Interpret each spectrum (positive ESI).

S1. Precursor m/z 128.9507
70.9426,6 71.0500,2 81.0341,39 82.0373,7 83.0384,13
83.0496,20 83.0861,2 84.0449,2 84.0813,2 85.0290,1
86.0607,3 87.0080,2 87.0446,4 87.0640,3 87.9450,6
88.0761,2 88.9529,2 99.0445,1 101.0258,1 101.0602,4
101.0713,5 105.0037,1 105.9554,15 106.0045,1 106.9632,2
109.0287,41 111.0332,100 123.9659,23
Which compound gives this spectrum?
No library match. Formula: undetermined. Elutes at 46 s.

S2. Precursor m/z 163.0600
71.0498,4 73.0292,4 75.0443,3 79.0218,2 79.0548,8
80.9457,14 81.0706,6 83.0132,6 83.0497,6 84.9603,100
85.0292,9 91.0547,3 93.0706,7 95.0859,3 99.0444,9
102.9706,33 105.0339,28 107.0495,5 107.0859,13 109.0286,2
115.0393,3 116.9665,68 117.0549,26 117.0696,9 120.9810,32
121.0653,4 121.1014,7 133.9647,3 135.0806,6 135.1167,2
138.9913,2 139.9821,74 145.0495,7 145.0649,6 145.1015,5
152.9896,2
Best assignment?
Best ion formula, uncertain: C6H11O5+. Some main peaks are unassigned, so the spectrum may be mixed. Elutes at 46 s.

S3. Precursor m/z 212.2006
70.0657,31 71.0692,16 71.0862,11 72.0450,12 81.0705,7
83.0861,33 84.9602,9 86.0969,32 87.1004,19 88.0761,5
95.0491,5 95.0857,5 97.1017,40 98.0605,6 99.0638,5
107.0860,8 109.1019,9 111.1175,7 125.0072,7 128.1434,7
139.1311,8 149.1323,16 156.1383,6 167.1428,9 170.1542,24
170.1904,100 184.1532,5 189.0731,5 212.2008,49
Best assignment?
Ion C13H26NO+, likely [M+H]+ of C13H25NO; structure open. Estimated probability 0.81. Elutes at 47 s.
Possible structures for C13H25NO [M+H]+ (probability): N-undec-10-enylacetamide, C=CCCCCCCCCCNC(C)=O, p=16%; other, p=84%
Assigned peaks: m/z 212.2008 precursor; m/z 170.1904 C11H24N+ (C2H2O lost); m/z 170.1542 C10H20NO+ (C3H6 lost); m/z 167.1428 C11H19O+ (C2H7N lost); m/z 156.1383 C9H18NO+ (C4H8 lost); m/z 149.1323 C11H17+ (C2H9NO lost); m/z 128.1434 C8H18N+ (C5H8O lost); m/z 111.1175 C8H15+ (C5H11NO lost); m/z 109.1019 C8H13+ (C5H13NO lost); m/z 107.0860 C8H11+ (C5H15NO lost); m/z 98.0605 C5H8NO+ (C8H18 lost); m/z 97.1017 C7H13+ (C6H13NO lost); m/z 95.0857 C7H11+ (C6H15NO lost); m/z 95.0491 C6H7O+ (C7H19N lost); m/z 88.0761 C4H10NO+ (C9H16 lost); m/z 86.0969 C5H12N+ (C8H14O lost); m/z 83.0861 C6H11+ (C7H15NO lost); m/z 81.0705 C6H9+ (C7H17NO lost); m/z 72.0450 C3H6NO+ (C10H20 lost); m/z 71.0862 C5H11+ (C8H15NO lost); m/z 70.0657 C4H8N+ (C9H18O lost)

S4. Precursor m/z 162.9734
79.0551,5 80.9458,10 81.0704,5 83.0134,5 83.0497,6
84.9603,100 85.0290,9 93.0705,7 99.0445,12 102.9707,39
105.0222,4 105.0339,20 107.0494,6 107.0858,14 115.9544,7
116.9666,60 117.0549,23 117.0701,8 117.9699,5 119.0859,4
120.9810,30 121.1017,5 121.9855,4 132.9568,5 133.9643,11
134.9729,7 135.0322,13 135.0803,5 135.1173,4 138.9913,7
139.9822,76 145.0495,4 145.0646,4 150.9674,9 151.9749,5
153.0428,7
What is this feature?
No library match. Formula: undetermined. Elutes at 47 s.

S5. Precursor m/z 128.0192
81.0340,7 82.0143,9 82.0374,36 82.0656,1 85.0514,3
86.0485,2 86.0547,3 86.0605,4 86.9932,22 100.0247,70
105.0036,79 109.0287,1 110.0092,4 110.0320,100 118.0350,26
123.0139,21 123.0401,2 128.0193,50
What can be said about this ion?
Likely magnesium adduct ion: MgC3H6NO3+. Estimated probability 0.73. Elutes at 47 s.

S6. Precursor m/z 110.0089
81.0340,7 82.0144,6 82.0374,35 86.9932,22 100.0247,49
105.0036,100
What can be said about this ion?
Likely magnesium adduct ion: MgC3H4NO2+. Estimated probability 0.96. Elutes at 48 s.

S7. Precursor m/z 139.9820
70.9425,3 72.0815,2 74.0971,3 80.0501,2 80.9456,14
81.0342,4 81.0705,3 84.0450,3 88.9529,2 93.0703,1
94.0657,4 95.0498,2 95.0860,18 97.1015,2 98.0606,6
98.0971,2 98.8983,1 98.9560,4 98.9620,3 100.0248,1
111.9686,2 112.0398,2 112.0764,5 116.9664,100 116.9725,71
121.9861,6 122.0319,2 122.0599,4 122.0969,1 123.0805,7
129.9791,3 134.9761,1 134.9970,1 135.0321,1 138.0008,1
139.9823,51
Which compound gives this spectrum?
Likely inorganic or metal-containing ion. This scan alone may not settle the call. Estimated probability 0.78. Elutes at 48 s.

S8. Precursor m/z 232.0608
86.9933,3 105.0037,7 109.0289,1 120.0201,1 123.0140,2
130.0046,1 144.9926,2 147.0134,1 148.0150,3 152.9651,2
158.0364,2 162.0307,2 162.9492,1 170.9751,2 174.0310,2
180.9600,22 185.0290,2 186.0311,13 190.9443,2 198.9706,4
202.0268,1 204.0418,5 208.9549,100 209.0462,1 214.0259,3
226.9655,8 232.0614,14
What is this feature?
Best ion formula, uncertain: C7H15NNaO4S+. This scan alone may not settle the call. Some main peaks are unassigned, so the spectrum may be mixed. Elutes at 49 s.

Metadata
MS platform: Q Exactive
Run type: blank
Dataset: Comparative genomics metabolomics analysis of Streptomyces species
